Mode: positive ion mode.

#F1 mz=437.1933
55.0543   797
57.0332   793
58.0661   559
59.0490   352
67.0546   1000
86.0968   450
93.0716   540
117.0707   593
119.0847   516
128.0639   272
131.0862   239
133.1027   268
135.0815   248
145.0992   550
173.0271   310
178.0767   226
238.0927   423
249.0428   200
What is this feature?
Fragments with one fitting formula: 131.0862 C10H11+, 119.0847 C9H11+, 117.0707 C9H9+, 86.0968 C5H12N+, 67.0546 C5H7+, 59.0490 C3H7O+, 57.0332 C3H5O+, 55.0543 C4H7+. It comes off at 1.2 min.

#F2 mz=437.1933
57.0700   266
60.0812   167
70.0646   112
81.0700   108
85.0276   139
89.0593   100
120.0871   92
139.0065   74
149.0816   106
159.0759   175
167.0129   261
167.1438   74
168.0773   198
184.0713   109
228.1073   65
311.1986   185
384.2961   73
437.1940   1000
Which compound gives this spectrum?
Fragments with one fitting formula: 167.1438 C11H19O+, 159.0759 C6H11N2O3+, 89.0593 C4H9O2+, 85.0276 C4H5O2+, 81.0700 C6H9+, 70.0646 C4H8N+, 60.0812 C3H10N+, 57.0700 C4H9+. It comes off at 1.3 min.

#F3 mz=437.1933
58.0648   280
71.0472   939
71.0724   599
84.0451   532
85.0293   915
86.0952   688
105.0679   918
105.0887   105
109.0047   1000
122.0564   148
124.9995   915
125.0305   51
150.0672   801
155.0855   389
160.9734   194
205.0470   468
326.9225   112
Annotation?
Fragments with one fitting formula: 155.0855 C12H11+, 84.0451 C4H6NO+, 58.0648 C3H8N+. It comes off at 1.3 min.

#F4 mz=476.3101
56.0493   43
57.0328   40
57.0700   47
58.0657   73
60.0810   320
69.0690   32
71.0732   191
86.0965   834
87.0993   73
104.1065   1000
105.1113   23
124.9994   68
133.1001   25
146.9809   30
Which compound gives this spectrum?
Ion formula probably C22H48NNaO6P+. Another ion of the same compound would help confirm this. Estimated probability 0.61. It comes off at 1.3 min.

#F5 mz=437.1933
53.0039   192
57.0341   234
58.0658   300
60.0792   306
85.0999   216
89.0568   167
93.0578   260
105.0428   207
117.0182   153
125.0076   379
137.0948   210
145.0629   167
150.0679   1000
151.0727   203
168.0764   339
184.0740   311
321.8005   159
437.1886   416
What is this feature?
Fragments with one fitting formula: 168.0764 C7H10N3O2+, 58.0658 C3H8N+, 57.0341 C3H5O+. It comes off at 1.3 min.

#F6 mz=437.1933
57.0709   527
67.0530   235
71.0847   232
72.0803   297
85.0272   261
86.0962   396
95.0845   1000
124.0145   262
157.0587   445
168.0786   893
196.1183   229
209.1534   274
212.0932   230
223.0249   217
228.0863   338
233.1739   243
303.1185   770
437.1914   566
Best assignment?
Fragments with one fitting formula: 86.0962 C5H12N+, 72.0803 C4H10N+, 71.0847 C5H11+. It comes off at 1.4 min.

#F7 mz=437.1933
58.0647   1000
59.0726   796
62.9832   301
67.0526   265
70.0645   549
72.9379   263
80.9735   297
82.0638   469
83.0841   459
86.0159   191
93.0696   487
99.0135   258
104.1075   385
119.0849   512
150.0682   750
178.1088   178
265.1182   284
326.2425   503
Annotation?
Fragments with one fitting formula: 119.0849 C9H11+, 104.1075 C5H14NO+, 93.0696 C7H9+, 70.0645 C4H8N+, 58.0647 C3H8N+. It comes off at 1.4 min.

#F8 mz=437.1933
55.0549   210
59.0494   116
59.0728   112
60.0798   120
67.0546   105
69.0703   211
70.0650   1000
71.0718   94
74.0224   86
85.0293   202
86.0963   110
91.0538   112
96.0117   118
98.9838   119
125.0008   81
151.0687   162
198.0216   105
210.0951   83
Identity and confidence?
Fragments with one fitting formula: 91.0538 C7H7+, 86.0963 C5H12N+, 85.0293 C4H5O2+, 70.0650 C4H8N+, 69.0703 C5H9+, 67.0546 C5H7+, 59.0494 C3H7O+, 55.0549 C4H7+. It comes off at 1.6 min.

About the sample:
Organism: Tunicata
MS platform: 6545 Q-TOF LC/MS
Preparation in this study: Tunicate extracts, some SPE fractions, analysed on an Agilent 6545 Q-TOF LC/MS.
This injection: method: Agilent 6545 Q-TOF LC/MS; material: tunicate
Project: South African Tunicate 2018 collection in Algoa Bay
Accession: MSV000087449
